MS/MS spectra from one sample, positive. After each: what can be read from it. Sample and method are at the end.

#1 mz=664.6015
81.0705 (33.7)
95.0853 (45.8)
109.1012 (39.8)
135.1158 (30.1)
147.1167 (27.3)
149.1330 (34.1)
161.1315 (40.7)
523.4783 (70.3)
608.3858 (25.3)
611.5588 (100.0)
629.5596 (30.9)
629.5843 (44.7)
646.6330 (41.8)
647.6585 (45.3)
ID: Tentative composition C45H78NO2+. Retention 649 s.
Annotated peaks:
  81.0705 = C6H9+
  95.0853 = C7H11+
  109.1012 = C8H13+
  147.1167 = C11H15+
  149.1330 = C11H17+
  523.4783 = C36H61NO+•
  611.5588 = C45H71+

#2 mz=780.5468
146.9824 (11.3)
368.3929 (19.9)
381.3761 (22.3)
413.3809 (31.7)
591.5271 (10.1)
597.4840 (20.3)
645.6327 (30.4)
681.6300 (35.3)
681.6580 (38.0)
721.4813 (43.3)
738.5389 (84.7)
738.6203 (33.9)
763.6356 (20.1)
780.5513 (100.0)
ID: A weak lead: PC 34:2, C42H80NO8P, [M+Na]+. Another ion of the same compound would help confirm this. Retention 647 s.
Annotated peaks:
  146.9824 = C2H5NaO4P+
  413.3809 = C29H49O+
  721.4813 = C39H71NaO8P+
  738.5389 = C40H78NNaO7P+
  780.5513 = C42H80NNaO8P+ precursor

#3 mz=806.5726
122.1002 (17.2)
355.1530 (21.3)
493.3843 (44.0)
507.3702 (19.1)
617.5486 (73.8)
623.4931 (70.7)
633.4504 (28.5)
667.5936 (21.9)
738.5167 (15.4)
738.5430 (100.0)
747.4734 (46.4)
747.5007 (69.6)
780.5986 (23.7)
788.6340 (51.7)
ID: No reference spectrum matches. No formula scored well. Mass differences fit C3H9N to 747.5007. Retention 647 s.

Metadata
Source given for the study: unidentified soil organisms
Acquired on: TripleTOF 5600
Sample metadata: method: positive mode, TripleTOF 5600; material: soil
Dataset: Nitrogen deposition soil samples
Tags: untargeted soil metabolomics
